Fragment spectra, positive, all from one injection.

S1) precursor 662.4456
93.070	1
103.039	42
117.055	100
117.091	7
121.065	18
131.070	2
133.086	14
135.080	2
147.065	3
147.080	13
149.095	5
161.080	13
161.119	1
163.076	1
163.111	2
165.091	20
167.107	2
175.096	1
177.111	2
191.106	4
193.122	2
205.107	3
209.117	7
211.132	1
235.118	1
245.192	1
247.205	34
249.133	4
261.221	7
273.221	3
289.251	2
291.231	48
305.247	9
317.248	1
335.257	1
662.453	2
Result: [M+NH4]+ of C34H60O11; a weak lead is CCCCCCCCCc1ccc(OCCOCCOCCOCCOCCOCCOCCOCCOCC(=O)OC)cc1 or something close to it. Likely class: Phenol ethers. (p = 0.52). It comes off at 1011 s.
Annotated peaks: 103.039: C4H7O3+; 117.055: C5H9O3+; 117.091: C6H13O2+; 121.065: C8H9O+; 133.086: C6H13O3+; 147.080: C10H11O+; 149.095: C10H13O+; 161.080: C7H13O4+; 165.091: C10H13O2+; 209.117: C12H17O3+; 247.205: C17H27O+; 249.133: C11H21O6+; 261.221: C18H29O+; 291.231: C19H31O2+; 305.247: C20H33O2+; 662.453: precursor
Ranked candidates for C34H60O11 [M+NH4]+: 0.41 CCCCCCCCCc1ccc(OCCOCCOCCOCCOCCOCCOCCOCCOCC(=O)OC)cc1; 0.17 CCCCCCCCCc1ccc(OCCOCCOCCOCCOCCOCCOCCOCCOCCC(=O)O)cc1; 0.42 other

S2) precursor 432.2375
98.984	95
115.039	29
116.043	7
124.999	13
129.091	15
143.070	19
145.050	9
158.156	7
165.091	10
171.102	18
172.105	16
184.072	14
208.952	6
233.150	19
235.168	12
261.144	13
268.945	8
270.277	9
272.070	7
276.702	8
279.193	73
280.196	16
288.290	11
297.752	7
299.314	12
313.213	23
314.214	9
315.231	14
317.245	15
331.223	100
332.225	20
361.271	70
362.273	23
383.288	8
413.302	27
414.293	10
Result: Ion formula probably C24H34NO6+. This scan alone may not settle the call. It comes off at 1016 s.

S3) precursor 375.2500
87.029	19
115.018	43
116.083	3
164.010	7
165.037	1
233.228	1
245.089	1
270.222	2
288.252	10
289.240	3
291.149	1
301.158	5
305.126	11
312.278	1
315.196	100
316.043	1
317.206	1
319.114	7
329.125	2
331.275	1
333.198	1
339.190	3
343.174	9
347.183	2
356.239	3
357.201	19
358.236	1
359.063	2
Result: Ion formula probably C21H36NaO4+. Another ion of the same compound would help confirm this. It comes off at 1017 s.

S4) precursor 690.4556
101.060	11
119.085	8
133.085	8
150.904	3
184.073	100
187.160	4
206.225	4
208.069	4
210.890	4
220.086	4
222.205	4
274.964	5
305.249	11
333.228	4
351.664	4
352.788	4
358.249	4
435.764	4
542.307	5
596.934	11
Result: Fragments with one fitting formula: 119.085 C9H11+, 101.060 C5H9O2+. It comes off at 1019 s.

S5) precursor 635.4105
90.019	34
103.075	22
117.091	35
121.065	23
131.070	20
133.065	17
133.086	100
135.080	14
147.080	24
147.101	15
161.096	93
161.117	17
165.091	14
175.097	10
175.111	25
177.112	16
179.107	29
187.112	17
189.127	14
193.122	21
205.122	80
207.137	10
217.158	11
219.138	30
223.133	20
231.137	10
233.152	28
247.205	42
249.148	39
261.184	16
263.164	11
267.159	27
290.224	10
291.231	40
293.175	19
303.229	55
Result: Fragments with one fitting formula: 161.117 C8H17O3+, 147.101 C7H15O3+, 133.086 C6H13O3+, 121.065 C8H9O+, 117.091 C6H13O2+, 103.075 C5H11O2+. Commonly read as 133.086 (polyethylene glycol unit), though other structures fit. Candidate ion formulas, none certain: C31H59N2O11+ (96% of fragment height). It comes off at 1022 s.

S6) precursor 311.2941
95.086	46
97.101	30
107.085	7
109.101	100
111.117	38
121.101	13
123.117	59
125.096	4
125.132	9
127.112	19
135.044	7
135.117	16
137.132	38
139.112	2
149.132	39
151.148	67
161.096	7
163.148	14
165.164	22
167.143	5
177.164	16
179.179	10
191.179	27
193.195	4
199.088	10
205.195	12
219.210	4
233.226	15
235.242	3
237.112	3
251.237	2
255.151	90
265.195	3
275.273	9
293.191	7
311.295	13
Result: Ion C20H39O2+, likely [M+H]+ of C20H38O2; structure open. (p = 0.82). It comes off at 1023 s.
Annotated peaks: 95.086: C7H11+; 97.101: C7H13+; 107.085: C8H11+; 109.101: C8H13+; 111.117: C8H15+; 121.101: C9H13+; 123.117: C9H15+; 125.096: C8H13O+; 125.132: C9H17+; 127.112: C8H15O+; 135.117: C10H15+; 137.132: C10H17+; 149.132: C11H17+; 151.148: C11H19+; 163.148: C12H19+; 165.164: C12H21+; 167.143: C11H19O+; 179.179: C13H23+; 193.195: C14H25+; 233.226: C17H29+; 275.273: C20H35+; 311.295: precursor

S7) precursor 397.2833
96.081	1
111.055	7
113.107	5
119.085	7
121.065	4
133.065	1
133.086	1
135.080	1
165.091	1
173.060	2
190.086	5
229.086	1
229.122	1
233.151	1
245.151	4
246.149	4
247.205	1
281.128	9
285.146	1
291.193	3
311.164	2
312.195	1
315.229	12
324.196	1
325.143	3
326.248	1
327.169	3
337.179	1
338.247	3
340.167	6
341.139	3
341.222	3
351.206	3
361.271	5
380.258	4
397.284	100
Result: Precursor loses NH3 to 380.258, C4H8 to 341.222. Fragments with one fitting formula: 135.080 C9H11O+, 121.065 C8H9O+, 119.085 C9H11+, 113.107 C6H13N2+, 111.055 C5H7N2O+, 96.081 C6H10N+. It comes off at 1029 s.

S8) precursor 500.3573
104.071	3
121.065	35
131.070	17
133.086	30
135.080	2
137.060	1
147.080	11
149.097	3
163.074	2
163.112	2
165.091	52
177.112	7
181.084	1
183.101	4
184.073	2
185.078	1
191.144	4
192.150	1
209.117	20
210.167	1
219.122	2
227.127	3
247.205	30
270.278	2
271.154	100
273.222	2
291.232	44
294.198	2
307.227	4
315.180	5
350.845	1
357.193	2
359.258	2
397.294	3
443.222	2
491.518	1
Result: [M+NH4]+ of C27H46O7; a weak lead is CCCCCCCCCc1ccc(OCCOCCOCCOCCOCCC(=O)OC)cc1 or something close to it. (p = 0.52). It comes off at 1030 s.
Annotated peaks: 121.065: C8H9O+; 131.070: C6H11O3+; 147.080: C10H11O+; 165.091: C10H13O2+; 183.101: C10H15O3+; 191.144: C13H19O+; 209.117: C12H17O3+; 247.205: C17H27O+; 271.154: C14H23O5+; 291.232: C19H31O2+; 315.180: C16H27O6+
Ranked candidates for C27H46O7 [M+NH4]+: 0.41 CCCCCCCCCc1ccc(OCCOCCOCCOCCOCCC(=O)OC)cc1; 0.04 CCCCCCCCCc1ccc(OCCOCCOCCOCCOCCCC(=O)O)cc1; 0.55 other

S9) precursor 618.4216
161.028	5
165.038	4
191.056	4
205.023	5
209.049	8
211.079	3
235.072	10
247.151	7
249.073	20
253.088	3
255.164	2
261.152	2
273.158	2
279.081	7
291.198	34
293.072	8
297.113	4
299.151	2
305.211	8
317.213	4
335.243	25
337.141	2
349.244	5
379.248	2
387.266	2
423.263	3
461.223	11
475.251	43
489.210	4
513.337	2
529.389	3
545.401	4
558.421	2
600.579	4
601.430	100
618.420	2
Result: Ion formula probably C32H60NO10+. This scan alone may not settle the call. It comes off at 1034 s.

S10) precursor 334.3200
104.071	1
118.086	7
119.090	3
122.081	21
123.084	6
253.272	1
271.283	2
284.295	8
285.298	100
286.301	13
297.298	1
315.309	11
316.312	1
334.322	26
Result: Fragments with one fitting formula: 122.081 C4H12NO3+, 118.086 C5H12NO2+. It comes off at 1041 s.

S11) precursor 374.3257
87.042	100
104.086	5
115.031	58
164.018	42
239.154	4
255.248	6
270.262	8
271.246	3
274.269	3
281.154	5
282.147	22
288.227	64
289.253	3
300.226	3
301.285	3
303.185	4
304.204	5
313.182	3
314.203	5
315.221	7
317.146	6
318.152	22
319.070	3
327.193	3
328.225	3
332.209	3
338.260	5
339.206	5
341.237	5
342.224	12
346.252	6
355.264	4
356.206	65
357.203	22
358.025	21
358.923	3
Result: Ion formula probably C21H44NO4+. This scan alone may not settle the call. Some main peaks are unassigned, so the spectrum may be mixed. It comes off at 1042 s.

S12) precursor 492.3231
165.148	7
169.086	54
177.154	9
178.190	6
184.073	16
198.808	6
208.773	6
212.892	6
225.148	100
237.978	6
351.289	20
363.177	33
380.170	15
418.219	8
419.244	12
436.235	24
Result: Ion formula probably C28H47NO4P+. This scan alone may not settle the call. It comes off at 1047 s.

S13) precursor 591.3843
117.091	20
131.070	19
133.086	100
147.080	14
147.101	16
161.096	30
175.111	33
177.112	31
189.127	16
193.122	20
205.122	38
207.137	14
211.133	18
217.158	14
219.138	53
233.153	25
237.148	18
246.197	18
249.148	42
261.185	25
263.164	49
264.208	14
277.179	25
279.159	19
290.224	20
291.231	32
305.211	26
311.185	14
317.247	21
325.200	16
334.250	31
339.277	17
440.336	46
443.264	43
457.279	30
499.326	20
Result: Fragments with one fitting formula: 131.070 C6H11O3+, 117.091 C6H13O2+. Candidate ion formulas, none certain: C29H55N2O10+ (100% of fragment height); C32H56NaO8+ (94% of fragment height). It comes off at 1052 s.

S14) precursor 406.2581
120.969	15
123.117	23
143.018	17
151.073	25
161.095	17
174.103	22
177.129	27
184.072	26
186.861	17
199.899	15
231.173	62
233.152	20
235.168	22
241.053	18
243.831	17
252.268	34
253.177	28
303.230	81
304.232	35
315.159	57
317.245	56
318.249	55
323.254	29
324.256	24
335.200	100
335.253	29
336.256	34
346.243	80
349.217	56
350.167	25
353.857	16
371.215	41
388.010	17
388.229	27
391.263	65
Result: Ion formula probably C23H36NO5+. It comes off at 1056 s.

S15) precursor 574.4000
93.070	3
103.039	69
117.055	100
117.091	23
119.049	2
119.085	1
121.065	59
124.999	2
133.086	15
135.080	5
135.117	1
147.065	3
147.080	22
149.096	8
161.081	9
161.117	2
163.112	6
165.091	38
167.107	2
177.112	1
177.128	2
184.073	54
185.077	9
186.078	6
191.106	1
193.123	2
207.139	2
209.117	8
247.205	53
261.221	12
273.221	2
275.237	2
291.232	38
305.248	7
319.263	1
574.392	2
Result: Fragments with one fitting formula: 149.096 C10H13O+, 133.086 C6H13O3+, 121.065 C8H9O+, 117.091 C6H13O2+, 117.055 C5H9O3+, 103.039 C4H7O3+. It comes off at 1061 s.

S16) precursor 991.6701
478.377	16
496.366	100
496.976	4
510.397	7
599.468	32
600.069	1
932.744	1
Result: Ion formula C48H101N2O14P2+; adduct and structure open. This scan alone may not settle the call. (p = 0.97). It comes off at 1063 s.
Annotated peaks: 496.366: C25H56NO4P2+; 599.468: C30H69N2O5P2+

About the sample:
Organism: Homo sapiens
MS platform: LTQ Orbitrap Velos
Preparation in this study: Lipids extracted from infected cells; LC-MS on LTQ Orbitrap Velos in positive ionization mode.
Dose: MOI 5
Strain: 2B4
Method: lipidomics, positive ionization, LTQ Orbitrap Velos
Treatment: mock infection
Time: 60 h post-infection
Material: cells
Title: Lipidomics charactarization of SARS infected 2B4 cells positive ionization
